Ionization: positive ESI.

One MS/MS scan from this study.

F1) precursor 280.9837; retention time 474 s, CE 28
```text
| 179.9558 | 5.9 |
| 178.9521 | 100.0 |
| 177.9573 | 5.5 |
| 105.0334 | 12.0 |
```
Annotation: Likely inorganic or metal-containing ion.
